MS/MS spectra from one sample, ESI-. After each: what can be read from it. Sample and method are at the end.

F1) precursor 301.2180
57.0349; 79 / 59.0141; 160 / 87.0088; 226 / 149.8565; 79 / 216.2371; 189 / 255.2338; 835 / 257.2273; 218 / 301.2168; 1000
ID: Ion formula C20H29O2-; adduct and structure open. The spectrum may be mixed. Observed at 876 s. Collision energy 28.

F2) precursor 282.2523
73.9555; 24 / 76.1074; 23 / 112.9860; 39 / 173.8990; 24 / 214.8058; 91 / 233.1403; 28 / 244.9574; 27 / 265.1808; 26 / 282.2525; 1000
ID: Tentative composition C18H33O2-. The selected precursor is its M+1 isotope peak. Observed at 877 s. Collision energy 28.

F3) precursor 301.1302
57.0348; 207 <C3H5O-> / 59.0140; 624 <C2H3O2-> / 73.0292; 196 <C3H5O2-> / 87.0086; 271 <C3H3O3-> / 101.0244; 159 <C4H5O3-> / 216.2121; 315 / 257.1055; 227 / 257.1406; 219 <C13H21O5-> / 259.2433; 1000
ID: Tentative composition C14H21O7-. Another ion of the same compound would help confirm this. The spectrum may be mixed. Observed at 875 s. Collision energy 28.

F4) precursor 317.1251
57.0347; 144 <C3H5O-> / 59.0141; 153 <C2H3O2-> / 87.0089; 314 <C3H3O3-> / 97.0667; 134 <C6H9O-> / 99.0455; 242 <C5H7O2-> / 112.9861; 1000 / 113.0611; 127 <C6H9O2-> / 143.0710; 191 <C7H11O3-> / 196.0482; 106 / 216.9351; 160 / 271.1183; 393 <C13H19O6-> / 280.7699; 123 / 317.1236; 260 <C14H21O8- (precursor)>
ID: Ion formula C14H21O8-; adduct and structure open. A better scan would help confirm this. The spectrum may be mixed. Observed at 867 s. Collision energy 28.

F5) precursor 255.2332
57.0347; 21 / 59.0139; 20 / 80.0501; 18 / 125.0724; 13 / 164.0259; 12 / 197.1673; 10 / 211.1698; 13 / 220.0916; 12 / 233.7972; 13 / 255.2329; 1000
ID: Likely formula C16H32O2 ([M-H]-, ion C16H31O2-). The spectrum may be mixed. Observed at 875 s. Collision energy 28.

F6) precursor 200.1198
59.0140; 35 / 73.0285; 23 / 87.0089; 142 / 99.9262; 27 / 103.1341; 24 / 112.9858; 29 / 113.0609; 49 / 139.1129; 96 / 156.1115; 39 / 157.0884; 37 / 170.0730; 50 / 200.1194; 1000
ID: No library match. Formula: undetermined. By mass alone: 139.1129 C9H15O-. Observed at 867 s. Collision energy 28.

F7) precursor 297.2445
59.0140; 54 <C2H3O2-> / 87.0086; 49 <C3H3O3-> / 188.9179; 37 / 194.1147; 32 / 271.1718; 31 / 297.2437; 1000 <C18H33O3- (precursor)>
ID: Tentative composition C18H33O3-. Observed at 870 s. Collision energy 28.

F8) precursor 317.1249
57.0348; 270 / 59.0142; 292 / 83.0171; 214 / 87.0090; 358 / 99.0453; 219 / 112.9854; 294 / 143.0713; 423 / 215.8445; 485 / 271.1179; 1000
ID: Ion formula C14H21O8-; adduct and structure open. Observed at 876 s. Collision energy 28.

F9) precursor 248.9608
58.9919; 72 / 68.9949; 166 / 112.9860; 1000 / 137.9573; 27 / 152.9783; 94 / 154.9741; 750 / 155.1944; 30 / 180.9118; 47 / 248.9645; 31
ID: Likely inorganic or metal-containing ion. Observed at 869 s. Collision energy 28.

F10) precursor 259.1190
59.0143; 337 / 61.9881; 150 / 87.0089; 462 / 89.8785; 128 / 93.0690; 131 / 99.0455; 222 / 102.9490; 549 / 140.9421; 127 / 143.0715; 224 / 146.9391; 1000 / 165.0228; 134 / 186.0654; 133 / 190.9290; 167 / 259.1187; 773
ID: Ion formula C12H19O6-; adduct and structure open. A better scan would help confirm this. The spectrum may be mixed. Observed at 870 s. Collision energy 28.

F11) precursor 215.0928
57.0347; 193 <C3H5O-> / 59.0141; 380 <C2H3O2-> / 71.0131; 120 <C3H3O2-> / 73.0287; 200 <C3H5O2-> / 99.0453; 108 <C5H7O2-> / 111.0454; 118 <C6H7O2-> / 113.0614; 108 <C6H9O2-> / 125.0975; 184 <C8H13O-> / 153.0923; 147 <C9H13O2-> / 153.1294; 356 / 157.0504; 87 <C7H9O4-> / 171.1033; 470 <C9H15O3-> / 197.1187; 335 / 215.0926; 1000 <C10H15O5- (precursor)>
ID: Tentative composition C10H15O5-. The spectrum may be mixed. Observed at 874 s. Collision energy 28.

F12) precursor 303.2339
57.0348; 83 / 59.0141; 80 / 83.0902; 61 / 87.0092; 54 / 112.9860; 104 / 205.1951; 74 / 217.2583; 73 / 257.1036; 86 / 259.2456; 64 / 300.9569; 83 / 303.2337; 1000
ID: Tentative composition C20H31O2-. A better scan would help confirm this. The spectrum may be mixed. Observed at 868 s. Collision energy 28.

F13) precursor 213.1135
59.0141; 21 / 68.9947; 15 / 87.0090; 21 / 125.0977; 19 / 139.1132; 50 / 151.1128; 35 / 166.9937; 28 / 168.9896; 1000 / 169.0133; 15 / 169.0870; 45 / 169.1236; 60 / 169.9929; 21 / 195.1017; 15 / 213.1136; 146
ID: Tentative composition C11H17O4-. Another ion of the same compound would help confirm this. Some main peaks are unassigned, so the spectrum may be mixed. The spectrum may be mixed. Observed at 873 s. Collision energy 28.

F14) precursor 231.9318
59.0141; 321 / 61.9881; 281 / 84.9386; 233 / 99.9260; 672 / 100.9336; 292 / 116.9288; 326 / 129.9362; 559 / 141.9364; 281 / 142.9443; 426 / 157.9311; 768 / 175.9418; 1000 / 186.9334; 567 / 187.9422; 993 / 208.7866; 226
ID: Likely inorganic or metal-containing ion. Observed at 871 s. Collision energy 28.

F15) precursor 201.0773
57.0347; 273 <C3H5O-> / 59.0141; 409 <C2H3O2-> / 75.0087; 107 <C2H3O3-> / 87.0088; 1000 <C3H3O3-> / 97.0410; 148 / 97.0660; 121 <C6H9O-> / 99.0454; 232 <C5H7O2-> / 113.0617; 230 <C6H9O2-> / 139.0775; 149 <C8H11O2-> / 139.1130; 671 / 157.0873; 244 <C8H13O3-> / 183.1033; 242 / 201.0775; 782 <C9H13O5- (precursor)>
ID: Tentative composition C9H13O5-. A better scan would help confirm this. The spectrum may be mixed. Observed at 874 s. Collision energy 28.

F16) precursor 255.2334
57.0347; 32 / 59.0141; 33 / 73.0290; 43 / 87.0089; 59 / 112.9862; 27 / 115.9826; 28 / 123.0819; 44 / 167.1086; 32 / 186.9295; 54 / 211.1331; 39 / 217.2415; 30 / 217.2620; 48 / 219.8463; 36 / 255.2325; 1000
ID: Tentative composition C16H31O2-. The spectrum may be mixed. Observed at 867 s. Collision energy 28.

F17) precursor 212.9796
59.0141; 30 / 68.9950; 25 / 85.0296; 19 / 97.0298; 14 / 99.9264; 14 / 111.9339; 15 / 125.0975; 24 / 139.1131; 54 / 151.1132; 52 / 166.9937; 31 / 168.9897; 1000 <C3F7-> / 169.0873; 60 / 169.1237; 74 / 195.1038; 30
ID: [M-H]- of C4HF7O2; best candidate, uncertain: PFBA, O=C(O)C(F)(F)C(F)(F)C(F)(F)F. Likely class: Alkyl halides. The spectrum may be mixed. Observed at 874 s. Collision energy 28.
Chance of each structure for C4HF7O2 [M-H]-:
  PFBA, O=C(O)C(F)(F)C(F)(F)C(F)(F)F, p=0.57
  something else, p=0.43

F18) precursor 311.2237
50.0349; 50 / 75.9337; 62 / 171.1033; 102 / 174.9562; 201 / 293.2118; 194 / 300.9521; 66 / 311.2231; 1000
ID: Likely formula C18H32O4 ([M-H]-, ion C18H31O4-). The spectrum may be mixed. Observed at 873 s. Collision energy 28.

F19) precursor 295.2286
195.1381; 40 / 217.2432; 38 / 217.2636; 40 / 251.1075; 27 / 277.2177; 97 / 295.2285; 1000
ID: Ion formula C18H31O3-; adduct and structure open. Observed at 873 s. Collision energy 28.

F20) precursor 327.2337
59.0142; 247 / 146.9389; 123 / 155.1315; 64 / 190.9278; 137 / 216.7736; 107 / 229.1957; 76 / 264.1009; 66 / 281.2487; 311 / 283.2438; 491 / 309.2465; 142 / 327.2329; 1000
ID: Likely formula C22H32O2 ([M-H]-, ion C22H31O2-). Observed at 872 s. Collision energy 28.

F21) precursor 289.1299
70.9587; 239 / 87.0089; 1000 <C3H3O3-> / 99.0459; 334 <C5H7O2-> / 185.0816; 676 <C9H13O4-> / 185.9949; 261 / 194.8397; 247 / 215.1286; 275 <C11H19O4-> / 216.9990; 347 / 282.0199; 294 / 289.1295; 341 <C13H21O7- (precursor)>
ID: Tentative composition C13H21O7-. Observed at 872 s. Collision energy 28.

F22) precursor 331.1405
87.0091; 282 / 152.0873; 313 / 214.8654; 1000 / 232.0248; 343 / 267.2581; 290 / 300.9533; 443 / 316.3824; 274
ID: Tentative composition C15H23O8-. A better scan would help confirm this. Some main peaks are unassigned, so the spectrum may be mixed. The spectrum may be mixed. Observed at 877 s. Collision energy 28.

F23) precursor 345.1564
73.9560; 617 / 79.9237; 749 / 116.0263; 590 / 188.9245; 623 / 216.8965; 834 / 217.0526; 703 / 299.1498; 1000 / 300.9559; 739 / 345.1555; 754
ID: Tentative composition C16H25O8-. A better scan would help confirm this. Some main peaks are unassigned, so the spectrum may be mixed. Observed at 871 s. Collision energy 28.

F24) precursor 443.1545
61.9885; 64 / 68.9949; 317 / 87.0087; 91 <C3H3O3-> / 112.9860; 1000 <C2H2NaO4-> / 300.9556; 71 / 399.3300; 70
ID: Tentative composition C18H28NaO11-. Another ion of the same compound would help confirm this. The spectrum may be mixed. Observed at 868 s. Collision energy 28.

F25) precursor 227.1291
57.0349; 188 <C3H5O-> / 59.0140; 159 <C2H3O2-> / 73.0288; 152 <C3H5O2-> / 83.0502; 229 <C5H7O-> / 87.0089; 303 <C3H3O3-> / 97.0663; 144 <C6H9O-> / 125.0609; 173 <C7H9O2-> / 127.0405; 174 <C6H7O3-> / 130.9840; 159 / 158.9785; 213 / 183.1033; 325 <C10H15O3-> / 183.1399; 635 <C11H19O2-> / 209.1188; 226 <C12H17O3-> / 227.1292; 1000 <C12H19O4- (precursor)>
ID: Likely formula C12H20O4 ([M-H]-, ion C12H19O4-). The spectrum may be mixed. Observed at 874 s. Collision energy 28.

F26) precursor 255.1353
61.9882; 684 / 74.9254; 509 / 80.0502; 617 <C5H6N-> / 87.0088; 1000 <C3H3O3-> / 217.2594; 815
ID: Tentative composition C12H19N2O4-. A better scan would help confirm this. The spectrum may be mixed. Observed at 872 s. Collision energy 28.

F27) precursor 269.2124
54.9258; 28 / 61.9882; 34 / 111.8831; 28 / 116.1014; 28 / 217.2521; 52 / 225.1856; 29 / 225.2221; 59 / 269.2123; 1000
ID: Tentative composition C16H29O3-. The spectrum may be mixed. Observed at 874 s. Collision energy 28.

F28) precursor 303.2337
59.0142; 68 <C2H3O2-> / 87.0089; 20 / 147.9705; 15 / 170.8620; 15 / 205.1954; 15 / 257.1011; 16 / 259.2426; 107 <C19H31-> / 303.2340; 1000 <C20H31O2- (precursor)>
ID: Likely formula C20H32O2 ([M-H]-, ion C20H31O2-). Likely class: Fatty Acyls. A better scan would help confirm this. Observed at 876 s. Collision energy 28.

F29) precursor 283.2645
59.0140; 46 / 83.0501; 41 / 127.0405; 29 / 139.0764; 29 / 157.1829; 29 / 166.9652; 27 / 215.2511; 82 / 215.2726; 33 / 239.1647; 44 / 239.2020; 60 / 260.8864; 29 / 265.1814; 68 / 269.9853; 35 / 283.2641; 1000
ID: Tentative composition C18H35O2-. The spectrum may be mixed. Observed at 875 s. Collision energy 28.

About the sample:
Sample origin: Mus musculus
Acquired on: Thermo Q Exactive HF hybrid Orbitrap
Medium: standard chow diet
Material: liver
Dataset: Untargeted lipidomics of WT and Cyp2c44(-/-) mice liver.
